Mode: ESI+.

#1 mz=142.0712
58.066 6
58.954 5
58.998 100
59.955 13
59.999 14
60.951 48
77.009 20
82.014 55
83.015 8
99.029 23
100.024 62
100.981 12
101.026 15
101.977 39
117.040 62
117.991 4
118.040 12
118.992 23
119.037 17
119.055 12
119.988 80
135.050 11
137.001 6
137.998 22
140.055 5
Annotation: Precursor loses C3H6 to 100.024. Eluted at 7.6 min. Collision energy 40.

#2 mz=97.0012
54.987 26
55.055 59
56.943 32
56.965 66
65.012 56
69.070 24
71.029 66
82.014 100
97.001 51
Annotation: Not annotated. Eluted at 7.6 min. Collision energy 40.

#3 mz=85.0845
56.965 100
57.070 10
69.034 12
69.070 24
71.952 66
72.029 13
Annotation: Not annotated. Eluted at 7.7 min. Collision energy 40.

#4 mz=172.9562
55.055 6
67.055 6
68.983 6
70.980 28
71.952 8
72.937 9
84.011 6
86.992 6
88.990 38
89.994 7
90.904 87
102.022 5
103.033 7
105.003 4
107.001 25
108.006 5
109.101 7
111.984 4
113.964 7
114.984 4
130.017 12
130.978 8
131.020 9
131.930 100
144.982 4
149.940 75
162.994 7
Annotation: Not annotated. Eluted at 7.9 min. Collision energy 40.

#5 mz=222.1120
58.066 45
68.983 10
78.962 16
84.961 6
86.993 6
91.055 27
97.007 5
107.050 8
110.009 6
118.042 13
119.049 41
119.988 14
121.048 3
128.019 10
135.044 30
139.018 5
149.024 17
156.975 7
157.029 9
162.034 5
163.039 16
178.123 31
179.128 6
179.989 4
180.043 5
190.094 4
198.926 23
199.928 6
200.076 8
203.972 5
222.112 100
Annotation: Likely formula C12H16NO3 ([M]+, ion C12H16NO3+). Confidence 0.72. Eluted at 8.0 min. Collision energy 40.
Chance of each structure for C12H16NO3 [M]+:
  C[N+](C)(C)CC(=O)c1ccc(C(=O)O)cc1 (in silico), p=0.20
  something else, p=0.80
Fragment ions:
  58.066 = C3H8N+
  91.055 = C7H7+
  107.050 = C7H7O+
  118.042 = C8H6O+•
  119.049 = C8H7O+
  135.044 = C8H7O2+
  149.024 = C8H5O3+
  163.039 = C9H7O3+
  178.123 = C11H16NO+
  222.112 = C12H16NO3+ (precursor)

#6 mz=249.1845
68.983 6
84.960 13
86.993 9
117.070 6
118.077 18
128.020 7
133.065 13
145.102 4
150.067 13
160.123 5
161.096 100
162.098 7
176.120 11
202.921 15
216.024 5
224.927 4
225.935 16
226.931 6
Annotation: Best ion formula, uncertain: C16H25O2+. This spectrum alone may not be enough to confirm it. Confidence 0.84. Eluted at 8.0 min. Collision energy 40.
Fragment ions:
  117.070 = C9H9+
  118.077 = C9H10+•
  133.065 = C9H9O+
  145.102 = C11H13+
  150.067 = C9H10O2+•
  161.096 = C11H13O+
  176.120 = C12H16O+•

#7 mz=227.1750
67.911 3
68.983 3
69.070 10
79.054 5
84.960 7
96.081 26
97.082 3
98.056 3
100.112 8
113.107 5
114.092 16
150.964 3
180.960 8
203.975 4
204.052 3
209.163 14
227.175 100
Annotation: Best ion formula, uncertain: C12H23N2O2+. This spectrum alone may not be enough to confirm it. Confidence 0.84. Eluted at 8.0 min. Collision energy 40.
Fragment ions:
  69.070 = C5H9+
  79.054 = C6H7+
  96.081 = C6H10N+
  100.112 = C6H14N+
  113.107 = C6H13N2+
  114.092 = C6H12NO+
  227.175 = C12H23N2O2+ (precursor)

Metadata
Source: Homo sapiens
Mass spectrometer: Thermo Q Exactive HF-X Orbitrap
Material: gastric cancer cells
Strain: SNU-668 Erastin-resistant
Method: positive ion mode
Genotype: ESRP1 knockdown (shRNA)
Sample: chromatography: Reversed phase; ACQUITY UPLC HSS T3 (100 x 2.1 mm, 1.8 µm); treatment: Knockout
Data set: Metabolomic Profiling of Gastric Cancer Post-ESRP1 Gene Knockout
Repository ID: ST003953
